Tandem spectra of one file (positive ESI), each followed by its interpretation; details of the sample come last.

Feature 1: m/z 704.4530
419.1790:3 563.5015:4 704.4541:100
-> Best ion formula, uncertain: C42H64NaO7+. The selected precursor is its M+1 isotope peak. Eluted at 1215 s.

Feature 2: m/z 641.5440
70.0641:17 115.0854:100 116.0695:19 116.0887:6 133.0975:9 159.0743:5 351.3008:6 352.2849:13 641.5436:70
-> C37H73N2O6+; most likely C37H72N2O6 as [M+H]+. No structure assigned. (p = 0.84). Eluted at 1320 s.
Annotated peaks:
  70.0641 C4H8N+
  115.0854 C5H11N2O+
  116.0695 C5H10NO2+
  352.2849 C24H36N2+•
  641.5436 precursor

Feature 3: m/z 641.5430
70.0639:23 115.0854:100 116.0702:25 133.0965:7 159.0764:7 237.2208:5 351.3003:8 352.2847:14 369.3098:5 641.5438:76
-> C37H73N2O6+; most likely C37H72N2O6 as [M+H]+. No structure assigned. Class: Carboxylic acids and derivatives. (p = 0.84). Eluted at 1322 s.
Annotated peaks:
  70.0639 C4H8N+
  115.0854 C5H11N2O+
  116.0702 C5H10NO2+
  133.0965 C5H13N2O2+
  159.0764 C6H11N2O3+
  237.2208 C16H29O+
  352.2847 C24H36N2+•
  369.3098 C21H41N2O3+
  641.5438 precursor

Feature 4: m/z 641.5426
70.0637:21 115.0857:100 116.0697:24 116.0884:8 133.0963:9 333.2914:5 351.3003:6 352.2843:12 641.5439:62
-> C37H73N2O6+; most likely C37H72N2O6 as [M+H]+. No structure assigned. Class: Carboxylic acids and derivatives. (p = 0.84). Eluted at 1323 s.
Annotated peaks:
  115.0857 C5H11N2O+
  116.0697 C5H10NO2+
  133.0963 C5H13N2O2+
  352.2843 C21H38NO3+
  641.5439 precursor

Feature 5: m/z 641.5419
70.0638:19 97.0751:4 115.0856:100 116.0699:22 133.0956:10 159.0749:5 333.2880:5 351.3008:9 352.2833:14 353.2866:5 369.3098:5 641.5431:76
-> C37H73N2O6+; most likely C37H72N2O6 as [M+H]+. No structure assigned. (p = 0.84). Eluted at 1336 s.
Annotated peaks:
  70.0638 C4H8N+
  97.0751 C5H9N2+
  115.0856 C5H11N2O+
  116.0699 C5H10NO2+
  133.0956 C5H13N2O2+
  159.0749 C6H11N2O3+
  333.2880 C21H37N2O+
  351.3008 C26H39+
  352.2833 C21H38NO3+
  369.3098 C21H41N2O3+
  641.5431 precursor

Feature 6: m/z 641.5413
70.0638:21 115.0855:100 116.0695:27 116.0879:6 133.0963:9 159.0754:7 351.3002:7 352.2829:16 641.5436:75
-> C37H73N2O6+; most likely C37H72N2O6 as [M+H]+. No structure assigned. (p = 0.84). Eluted at 1337 s.
Annotated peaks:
  70.0638 C4H8N+
  115.0855 C5H11N2O+
  116.0695 C5H10NO2+
  133.0963 C5H13N2O2+
  159.0754 C6H11N2O3+
  351.3002 C21H39N2O2+
  352.2829 C21H38NO3+
  641.5436 precursor

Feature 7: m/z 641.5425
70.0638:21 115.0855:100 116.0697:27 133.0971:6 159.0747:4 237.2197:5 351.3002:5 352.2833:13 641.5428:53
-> C37H73N2O6+; most likely C37H72N2O6 as [M+H]+. No structure assigned. Class: Carboxylic acids and derivatives. (p = 0.84). Eluted at 1338 s.
Annotated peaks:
  70.0638 C4H8N+
  115.0855 C5H11N2O+
  116.0697 C5H10NO2+
  133.0971 C5H13N2O2+
  159.0747 C6H11N2O3+
  237.2197 C16H29O+
  351.3002 C21H39N2O2+
  352.2833 C21H38NO3+
  641.5428 precursor

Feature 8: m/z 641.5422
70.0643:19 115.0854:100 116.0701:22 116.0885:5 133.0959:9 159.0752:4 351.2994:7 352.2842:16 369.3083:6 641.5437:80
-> C37H73N2O6+; most likely C37H72N2O6 as [M+H]+. No structure assigned. (p = 0.84). Eluted at 1351 s.
Annotated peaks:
  70.0643 C4H8N+
  115.0854 C5H11N2O+
  116.0701 C5H10NO2+
  133.0959 C5H13N2O2+
  159.0752 C6H11N2O3+
  351.2994 C21H39N2O2+
  352.2842 C21H38NO3+
  369.3083 C21H41N2O3+
  641.5437 precursor

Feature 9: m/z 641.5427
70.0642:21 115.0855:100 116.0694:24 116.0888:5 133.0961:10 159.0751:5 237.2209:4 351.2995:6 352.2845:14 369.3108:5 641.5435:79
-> C37H73N2O6+; most likely C37H72N2O6 as [M+H]+. No structure assigned. (p = 0.84). Eluted at 1352 s.
Annotated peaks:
  70.0642 C4H8N+
  115.0855 C5H11N2O+
  116.0694 C5H10NO2+
  133.0961 C5H13N2O2+
  159.0751 C6H11N2O3+
  237.2209 C16H29O+
  351.2995 C21H39N2O2+
  352.2845 C24H36N2+•
  369.3108 C21H41N2O3+
  641.5435 precursor

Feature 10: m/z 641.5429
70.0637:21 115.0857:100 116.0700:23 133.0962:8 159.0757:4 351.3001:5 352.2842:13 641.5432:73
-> C37H73N2O6+; most likely C37H72N2O6 as [M+H]+. No structure assigned. Class: Carboxylic acids and derivatives. (p = 0.84). Eluted at 1366 s.
Annotated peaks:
  70.0637 C4H8N+
  115.0857 C5H11N2O+
  116.0700 C5H10NO2+
  133.0962 C5H13N2O2+
  159.0757 C6H11N2O3+
  351.3001 C21H39N2O2+
  352.2842 C21H38NO3+
  641.5432 precursor

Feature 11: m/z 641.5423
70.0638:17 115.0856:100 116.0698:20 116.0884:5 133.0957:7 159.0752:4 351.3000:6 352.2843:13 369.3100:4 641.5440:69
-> C37H73N2O6+; most likely C37H72N2O6 as [M+H]+. No structure assigned. (p = 0.84). Eluted at 1368 s.
Annotated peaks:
  70.0638 C4H8N+
  115.0856 C5H11N2O+
  116.0698 C5H10NO2+
  133.0957 C5H13N2O2+
  159.0752 C6H11N2O3+
  351.3000 C21H39N2O2+
  352.2843 C21H38NO3+
  369.3100 C21H41N2O3+
  641.5440 precursor

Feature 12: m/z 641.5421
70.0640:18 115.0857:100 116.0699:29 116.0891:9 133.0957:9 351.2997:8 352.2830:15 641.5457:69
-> C37H73N2O6+; most likely C37H72N2O6 as [M+H]+. No structure assigned. Class: Carboxylic acids and derivatives. (p = 0.84). Eluted at 1369 s.
Annotated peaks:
  70.0640 C4H8N+
  115.0857 C5H11N2O+
  116.0699 C5H10NO2+
  133.0957 C5H13N2O2+
  351.2997 C21H39N2O2+
  352.2830 C21H38NO3+
  641.5457 precursor

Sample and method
Sample origin: Burkholderia
Acquired on: impact
Preparation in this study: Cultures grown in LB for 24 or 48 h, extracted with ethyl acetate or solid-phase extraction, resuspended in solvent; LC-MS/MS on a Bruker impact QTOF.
Time: 48 h
Medium: LB
Strain: Burkholderia dolosa AU0645
Extract: ethyl acetate
Data set: Burkholderia trimethoprim LB
